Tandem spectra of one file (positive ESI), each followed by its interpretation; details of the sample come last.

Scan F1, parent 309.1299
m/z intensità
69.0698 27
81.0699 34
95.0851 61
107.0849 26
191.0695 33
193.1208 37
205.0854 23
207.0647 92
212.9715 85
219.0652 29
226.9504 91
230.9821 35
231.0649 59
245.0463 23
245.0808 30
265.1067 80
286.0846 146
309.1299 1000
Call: Tentative composition C14H22NaO6+. Another ion of the same compound would help confirm this. tR 1.6 min.

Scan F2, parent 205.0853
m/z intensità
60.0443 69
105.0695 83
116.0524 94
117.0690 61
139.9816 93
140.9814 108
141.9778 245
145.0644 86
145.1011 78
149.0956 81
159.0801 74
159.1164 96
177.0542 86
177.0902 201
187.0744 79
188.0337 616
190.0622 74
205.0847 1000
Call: Tentative composition C12H13O3+. This scan alone may not settle the call. tR 1.7 min.

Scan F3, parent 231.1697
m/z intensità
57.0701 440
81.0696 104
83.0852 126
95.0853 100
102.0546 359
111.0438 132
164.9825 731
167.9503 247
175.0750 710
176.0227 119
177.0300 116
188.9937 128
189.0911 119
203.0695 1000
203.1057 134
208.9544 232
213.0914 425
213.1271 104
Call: Tentative composition C11H23N2O3+. This scan alone may not settle the call. tR 1.6 min.

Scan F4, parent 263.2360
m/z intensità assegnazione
67.0541 363 C5H7+
81.0696 644 C6H9+
95.0852 703 C7H11+
107.0853 210 C8H11+
109.1008 514 C8H13+
121.1009 303 C9H13+
123.1164 283 C9H15+
133.1006 263 C10H13+
135.1166 215 C10H15+
147.1162 271 C11H15+
149.1322 191 C11H17+
161.1319 247 C12H17+
217.0490 402
217.0847 412
219.0645 345
245.0802 465
245.2254 588 C18H29+ (H2O lost)
263.2361 1000 C18H31O+ precursor
Call: Tentatively the lipid FA 18:2 (C18H32O2, [M+H-H2O]+). tR 1.4 min.

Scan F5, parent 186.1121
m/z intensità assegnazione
57.0700 1000 C4H9+
67.0542 74 C5H7+
70.0650 79 C4H8N+
79.0540 52 C6H7+
81.0697 243 C6H9+
84.9594 70
85.0282 511 C4H5O2+
85.0645 104 C5H9O+
93.0696 101 C7H9+ (C2H7NO3 lost)
95.0853 59 C7H11+ (C2H5NO3 lost)
102.0547 856 C4H8NO2+ (C5H8O lost)
102.0911 990 C5H12NO+ (C4H4O2 lost)
121.1008 209
123.0801 88 C8H11O+ (CH5NO2 lost)
123.1164 78
125.0593 54 C7H9O2+ (C2H7NO lost)
140.0791 69
167.1058 95
Call: Ion C9H16NO3+, likely [M+H]+ of C9H15NO3; structure open. tR 1.6 min.
Candidates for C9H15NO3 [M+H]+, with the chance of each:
  7% CC(=O)CC(=O)NC(=O)CC(C)C (in silico)
  6% 2-methyl-N-(3-oxobutanoyl)butanamide, CCC(C)C(=O)NC(=O)CC(C)=O
  4% N-(3-oxobutanoyl)pentanamide, CCCCC(=O)NC(=O)CC(C)=O
  83% other

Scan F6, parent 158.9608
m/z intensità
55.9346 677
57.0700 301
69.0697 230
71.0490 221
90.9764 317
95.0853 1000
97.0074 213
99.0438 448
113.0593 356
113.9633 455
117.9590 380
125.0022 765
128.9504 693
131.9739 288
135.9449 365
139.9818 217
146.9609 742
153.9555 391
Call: Likely iron adduct ion: FeC3H5NO3+. tR 1.6 min.

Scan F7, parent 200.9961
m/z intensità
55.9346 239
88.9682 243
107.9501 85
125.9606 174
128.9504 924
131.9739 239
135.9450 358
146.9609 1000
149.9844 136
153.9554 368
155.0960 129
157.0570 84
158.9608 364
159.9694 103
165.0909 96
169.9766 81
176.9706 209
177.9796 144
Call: Reads as inorganic or metal-containing ion. tR 1.7 min.

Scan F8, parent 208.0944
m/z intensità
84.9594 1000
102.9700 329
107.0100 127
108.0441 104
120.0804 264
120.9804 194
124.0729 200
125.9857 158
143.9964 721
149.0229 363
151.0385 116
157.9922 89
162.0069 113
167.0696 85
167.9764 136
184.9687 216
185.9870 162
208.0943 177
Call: Tentative composition C9H15NNaO3+. Another ion of the same compound would help confirm this. Some main peaks are unassigned, so the spectrum may be mixed. tR 1.7 min.

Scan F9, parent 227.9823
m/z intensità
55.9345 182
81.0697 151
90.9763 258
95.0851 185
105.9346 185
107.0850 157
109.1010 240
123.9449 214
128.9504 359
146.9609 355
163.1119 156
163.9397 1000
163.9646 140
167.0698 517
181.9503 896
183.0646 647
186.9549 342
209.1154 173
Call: Likely iron adduct ion: FeC6H8N2O4+. tR 1.5 min.

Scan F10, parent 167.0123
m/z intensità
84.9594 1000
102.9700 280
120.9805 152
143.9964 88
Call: Reads as inorganic or metal-containing ion. tR 1.6 min.

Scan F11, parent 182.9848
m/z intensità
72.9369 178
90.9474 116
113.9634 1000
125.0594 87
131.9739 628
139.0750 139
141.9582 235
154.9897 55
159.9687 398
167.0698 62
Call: Reads as inorganic or metal-containing ion. tR 1.6 min.

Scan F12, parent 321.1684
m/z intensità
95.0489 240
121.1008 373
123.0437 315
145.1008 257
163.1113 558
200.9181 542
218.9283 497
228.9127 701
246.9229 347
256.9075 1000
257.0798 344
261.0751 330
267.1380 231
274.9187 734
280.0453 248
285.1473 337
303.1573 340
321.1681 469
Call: Ion C18H25O5+, likely [M+H]+ of C18H24O5; structure open. Some main peaks are unassigned, so the spectrum may be mixed. tR 1.7 min.

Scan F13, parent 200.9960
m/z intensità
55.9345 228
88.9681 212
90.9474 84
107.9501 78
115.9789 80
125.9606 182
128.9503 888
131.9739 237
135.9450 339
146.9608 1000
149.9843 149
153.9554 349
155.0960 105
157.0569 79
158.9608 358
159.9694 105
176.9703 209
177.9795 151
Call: Reads as inorganic or metal-containing ion. tR 1.5 min.

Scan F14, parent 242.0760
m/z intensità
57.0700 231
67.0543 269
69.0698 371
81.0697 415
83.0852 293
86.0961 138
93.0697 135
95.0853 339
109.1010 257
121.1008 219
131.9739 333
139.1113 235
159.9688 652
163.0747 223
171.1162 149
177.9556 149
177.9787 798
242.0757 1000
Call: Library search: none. No confident formula. Fragments with one fitting formula: 57.0700 C4H9+. tR 1.6 min.

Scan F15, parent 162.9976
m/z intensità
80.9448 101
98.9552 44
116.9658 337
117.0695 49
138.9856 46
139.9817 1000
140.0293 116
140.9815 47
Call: Reads as inorganic or metal-containing ion. This scan alone may not settle the call. tR 1.5 min.

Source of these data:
MS platform: Q Exactive
Run type: medium control
Method: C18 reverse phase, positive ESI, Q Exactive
Material: fungal culture extract
Extract: ethyl acetate
Time: 3 weeks
Dataset: Chemical and Genetic Fungal Diversity
